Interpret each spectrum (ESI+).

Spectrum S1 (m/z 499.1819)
strong (>30%): 191.0363 [C10H7O4+] 209.0471 [C10H9O5+] 405.1382 [C24H21O6+ (C6H6O lost)]
medium (5-30%): 95.0504 [C6H7O+] 107.0505 [C7H7O+] 123.0457 [C7H7O2+] 179.0364 285.0791 [C16H13O5+] 299.0941 [C17H15O5+] 311.0952 [C18H15O5+]
weak (<5%): 55.0188 67.0552 79.0553 121.0662 [C8H9O+] 135.0462 267.0679
What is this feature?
Ion C30H27O7+, likely [M+H]+ of C30H26O7; structure open. A better scan would help confirm this. tR 395 s.

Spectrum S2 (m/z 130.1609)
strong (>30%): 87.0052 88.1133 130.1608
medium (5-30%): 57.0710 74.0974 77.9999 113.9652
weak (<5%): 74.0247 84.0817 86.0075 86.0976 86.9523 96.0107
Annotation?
The ion is C8H20N+. A better scan would help confirm this. tR 396 s.

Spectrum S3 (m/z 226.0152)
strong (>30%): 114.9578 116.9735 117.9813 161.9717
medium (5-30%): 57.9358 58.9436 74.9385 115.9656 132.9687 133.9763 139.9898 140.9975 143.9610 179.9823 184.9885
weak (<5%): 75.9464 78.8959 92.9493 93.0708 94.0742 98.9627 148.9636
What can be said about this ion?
Likely inorganic or metal-containing ion. tR 397 s.

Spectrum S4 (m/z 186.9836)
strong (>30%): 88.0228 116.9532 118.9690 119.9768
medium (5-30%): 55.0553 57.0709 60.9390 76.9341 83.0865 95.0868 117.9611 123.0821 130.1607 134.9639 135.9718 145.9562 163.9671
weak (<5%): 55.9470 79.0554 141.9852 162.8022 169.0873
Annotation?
Likely inorganic or metal-containing ion. tR 397 s.

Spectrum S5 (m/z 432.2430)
strong (>30%): 105.0713 [C8H9+]
medium (5-30%): 69.0345 [C4H5O+] 72.0080 93.0710 [C7H9+] 107.0866 [C8H11+] 111.0452 [C6H7O2+] 119.0869 [C9H11+] 121.0666 [C8H9O+] 123.0821 [C8H11O+] 133.0665 [C9H9O+] 143.0766 163.8112 166.9028 195.1738 [C13H23O+] 239.0164 299.2761
Which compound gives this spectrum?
Ion C24H34NO6+, likely [M+NH4]+ of C24H30O6; structure open. A better scan would help confirm this. tR 397 s.
Possible structures for C24H30O6 [M+NH4]+ (probability): Dimethyldibenzylidene sorbitol, Cc1ccc(C2OC3COC(c4ccc(C)c(C)c4)OC3C(C(O)CO)O2)cc1C (8%); Cc1ccc(C2OC3COC(c4ccc(C(C)C)cc4)OC3C(C(O)CO)O2)cc1 (in silico) (6%); Cc1ccc(C2OC3COC(c4ccc(C)cc4C)OC3C(C(O)CO)O2)c(C)c1 (4%); CCc1ccc(C2OC3COC(c4ccc(CC)cc4)OC3C(C(O)CO)O2)cc1 (3%); none of these (79%)

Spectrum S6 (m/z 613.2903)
strong (>30%): 126.0236 [C2H8NO3S+] 337.2563 462.2726 480.2843 498.2937 [C23H48NO6S2+]
medium (5-30%): 81.0709 [C6H9+] 105.0711 [C8H9+] 107.0872 [C8H11+] 109.1025 [C8H13+] 119.0872 145.1028 157.1033 159.1192 [C9H19S+] 171.1189 185.1344 199.1509 [C12H23S+] 208.0663 209.1348 213.1661 227.1454 319.2458 516.3053
What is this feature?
Tentatively 3-Sulfocholyltaurine, CC(CCC(=O)NCCS(=O)(=O)O)C1CCC2C3C(O)CC4CC(OS(=O)(=O)O)CCC4(C)C3CC(O)C12C or a related isomer (C26H45NO10S2, [M+NH4]+). Likely class: Steroids and steroid derivatives. tR 398 s.
Possible structures for C26H45NO10S2 [M+NH4]+ (probability): 3-Sulfocholyltaurine, CC(CCC(=O)NCCS(=O)(=O)O)C1CCC2C3C(O)CC4CC(OS(=O)(=O)O)CCC4(C)C3CC(O)C12C (26%); CC(CCC(=O)NCCS(=O)(=O)O)C1CCC2C3C(OS(=O)(=O)O)CC4CC(O)CCC4(C)C3CC(O)C12C (16%); none of these (58%)

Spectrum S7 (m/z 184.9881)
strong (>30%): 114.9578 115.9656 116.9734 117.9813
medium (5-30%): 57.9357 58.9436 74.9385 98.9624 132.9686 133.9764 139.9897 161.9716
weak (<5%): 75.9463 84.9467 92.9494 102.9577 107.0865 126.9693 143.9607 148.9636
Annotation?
Likely inorganic or metal-containing ion. tR 398 s.

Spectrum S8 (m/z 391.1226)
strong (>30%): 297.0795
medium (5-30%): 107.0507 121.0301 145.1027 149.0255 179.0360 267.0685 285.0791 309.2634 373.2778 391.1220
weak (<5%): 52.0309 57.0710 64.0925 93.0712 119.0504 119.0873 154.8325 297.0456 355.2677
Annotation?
Formula candidates: C20H23O6S+ (82% of fragment height). tR 398 s.

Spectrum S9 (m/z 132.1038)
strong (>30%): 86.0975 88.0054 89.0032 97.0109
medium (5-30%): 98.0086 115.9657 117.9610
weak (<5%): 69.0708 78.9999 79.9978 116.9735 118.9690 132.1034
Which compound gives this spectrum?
Ion formula probably C6H14NO2+. A better scan would help confirm this. Much of the strong signal is not assigned to this ion. tR 399 s.

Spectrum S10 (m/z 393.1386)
strong (>30%): 179.0362 [C9H7O4+] 287.0950 [C16H15O5+] 299.0950 [C17H15O5+ (C6H6O lost)]
medium (5-30%): 107.0506 [C7H7O+] 121.0300 [C7H5O2+] 147.0462 149.0253 [C8H5O3+] 167.0360 [C8H7O4+] 197.0470 [C9H9O5+]
weak (<5%): 65.0394 79.0552 95.0502 119.0509 205.0524 376.2646
Which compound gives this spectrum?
Ion C23H21O6+, likely [M+H]+ of C23H20O6; structure open. A better scan would help confirm this. tR 399 s.
Possible structures for C23H20O6 [M+H]+ (probability): COc1cc(O)c(Cc2ccccc2O)c(O)c1C(=O)C=Cc1ccc(O)cc1 (12%); none of these (88%)

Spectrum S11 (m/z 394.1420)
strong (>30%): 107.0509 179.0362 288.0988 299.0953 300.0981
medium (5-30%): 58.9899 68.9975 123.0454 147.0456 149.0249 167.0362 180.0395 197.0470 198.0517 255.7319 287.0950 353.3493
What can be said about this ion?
Formula candidates: C21H20N3O5+ (90% of fragment height). tR 399 s.

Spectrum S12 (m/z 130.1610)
strong (>30%): 87.0052 88.1132 [C5H14N+ (C3H6 lost)] 130.1608 [C8H20N+ (precursor)]
medium (5-30%): 57.0709 [C4H9+ (C4H11N lost)] 74.0247 74.0974 [C4H12N+ (C4H8 lost)] 113.9654
weak (<5%): 77.9998 84.0461 84.0819 84.9624 86.0075 96.0107
What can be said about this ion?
The ion is C8H20N+. A better scan would help confirm this. tR 400 s.

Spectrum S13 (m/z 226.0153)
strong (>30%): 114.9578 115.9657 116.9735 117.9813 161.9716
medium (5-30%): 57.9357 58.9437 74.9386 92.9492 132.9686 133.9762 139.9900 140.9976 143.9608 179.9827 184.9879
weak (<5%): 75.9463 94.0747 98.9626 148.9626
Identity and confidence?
Likely inorganic or metal-containing ion. tR 400 s.

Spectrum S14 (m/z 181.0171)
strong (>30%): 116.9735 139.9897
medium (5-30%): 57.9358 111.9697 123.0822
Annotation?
Likely inorganic or metal-containing ion. tR 401 s.

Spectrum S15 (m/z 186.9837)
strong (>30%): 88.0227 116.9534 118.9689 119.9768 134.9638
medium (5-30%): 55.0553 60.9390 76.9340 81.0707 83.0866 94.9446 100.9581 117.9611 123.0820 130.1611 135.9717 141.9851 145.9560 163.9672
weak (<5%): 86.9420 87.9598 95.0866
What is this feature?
Likely inorganic or metal-containing ion. tR 401 s.

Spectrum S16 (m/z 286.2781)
strong (>30%): 286.2779
medium (5-30%): 56.0504 [C3H6N+] 57.0708 [C4H9+] 60.0453 [C2H6NO+] 69.0708 [C5H9+] 81.0710 [C6H9+] 86.0614 [C4H8NO+] 95.0862 [C7H11+] 256.2672 263.8917 268.2665 [C17H34NO+ (H2O lost)]
weak (<5%): 55.0552 [C4H7+] 71.0865 [C5H11+] 79.0550 [C6H7+] 80.0590 97.1032 [C7H13+] 177.1138
Which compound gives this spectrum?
The ion is C17H36NO2+. Likely class: Organooxygen compounds. tR 401 s.

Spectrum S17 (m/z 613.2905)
strong (>30%): 126.0236 [C2H8NO3S+] 337.2564 462.2729 480.2838 498.2943 [C23H48NO6S2+]
medium (5-30%): 81.0710 [C6H9+] 95.0870 [C7H11+] 105.0713 [C8H9+] 107.0869 [C8H11+] 119.0872 145.1031 147.1188 157.1031 159.1191 [C9H19S+] 185.1355 [C11H21S+] 199.1508 [C12H23S+] 208.0670 209.1355 [C13H21S+] 213.1672 [C13H25S+] 227.1462 [C13H23OS+] 319.2455 516.3028 [C26H46NO7S+ (H3NO3S lost)]
What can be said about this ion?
Tentatively 3-Sulfocholyltaurine, CC(CCC(=O)NCCS(=O)(=O)O)C1CCC2C3C(O)CC4CC(OS(=O)(=O)O)CCC4(C)C3CC(O)C12C or a related isomer (C26H45NO10S2, [M+NH4]+). tR 402 s.
Possible structures for C26H45NO10S2 [M+NH4]+ (probability): 3-Sulfocholyltaurine, CC(CCC(=O)NCCS(=O)(=O)O)C1CCC2C3C(O)CC4CC(OS(=O)(=O)O)CCC4(C)C3CC(O)C12C (26%); CC(CCC(=O)NCCS(=O)(=O)O)C1CCC2C3C(OS(=O)(=O)O)CC4CC(O)CCC4(C)C3CC(O)C12C (16%); none of these (58%)

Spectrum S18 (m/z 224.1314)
strong (>30%): 93.0711 [C7H9+] 165.0567 [C9H9O3+ (C3H9N lost)] 224.1309 [C12H18NO3+ (precursor)]
medium (5-30%): 56.9431 58.0661 [C3H8N+] 60.0817 [C3H10N+] 72.9381 79.0553 [C6H7+] 91.0554 [C7H7+] 113.9652 119.0510 [C8H7O+] 121.0664 [C8H9O+] 131.9758 141.9606 155.9769 159.9714 177.9586 200.9746
weak (<5%): 73.0657 [C4H9O+] 90.9490 95.0504 [C6H7O+] 97.9699
Which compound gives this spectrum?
Ion formula probably C12H18NO3+. A better scan would help confirm this. tR 402 s.

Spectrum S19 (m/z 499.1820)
strong (>30%): 107.0507 [C7H7O+] 179.0362 [C9H7O4+] 191.0365 209.0469 [C10H9O5+] 299.0950 [C17H15O5+] 311.0945 [C18H15O5+] 405.1394
medium (5-30%): 65.0396 [C5H5+] 93.0348 [C6H5O+] 95.0504 [C6H7O+] 121.0666 [C8H9O+] 123.0457 [C7H7O2+] 197.0470 [C9H9O5+] 267.0695 285.0811 287.0958 311.0616 327.2934 393.1389
weak (<5%): 55.0187 [C3H3O+] 149.0254 [C8H5O3+] 213.0936 [C14H13O2+]
Annotation?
Ion C30H27O7+, likely [M+H]+ of C30H26O7; structure open. A better scan would help confirm this. tR 404 s.

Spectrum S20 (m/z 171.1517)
strong (>30%): 72.0453 [C3H6NO+ (C6H13N lost)] 83.0866 [C6H11+ (C3H8N2O lost)] 89.0721 [C3H9N2O+ (C6H10 lost)] 171.1514 [C9H19N2O+ (precursor)]
medium (5-30%): 55.0552 [C4H7+]
Best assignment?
[M+H]+ of C9H18N2O; best candidate, uncertain: 3-Cyclohexyl-1,1-dimethylurea, CN(C)C(=O)NC1CCCCC1. A better scan would help confirm this. tR 404 s.
Possible structures for C9H18N2O [M+H]+ (probability): 3-Cyclohexyl-1,1-dimethylurea, CN(C)C(=O)NC1CCCCC1 (62%); none of these (38%)

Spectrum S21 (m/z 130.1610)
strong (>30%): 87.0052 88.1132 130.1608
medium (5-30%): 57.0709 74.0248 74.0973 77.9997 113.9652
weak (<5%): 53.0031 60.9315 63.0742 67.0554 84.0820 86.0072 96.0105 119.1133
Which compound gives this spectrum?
The ion is C8H20N+. A better scan would help confirm this. tR 404 s.

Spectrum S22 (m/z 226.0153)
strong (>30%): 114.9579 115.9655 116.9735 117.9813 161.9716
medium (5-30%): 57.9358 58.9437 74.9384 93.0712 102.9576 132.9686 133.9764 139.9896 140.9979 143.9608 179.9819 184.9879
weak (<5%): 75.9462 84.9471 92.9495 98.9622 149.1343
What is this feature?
Likely inorganic or metal-containing ion. tR 404 s.

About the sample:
Sample origin: Mus musculus
Acquired on: Q Exactive
Study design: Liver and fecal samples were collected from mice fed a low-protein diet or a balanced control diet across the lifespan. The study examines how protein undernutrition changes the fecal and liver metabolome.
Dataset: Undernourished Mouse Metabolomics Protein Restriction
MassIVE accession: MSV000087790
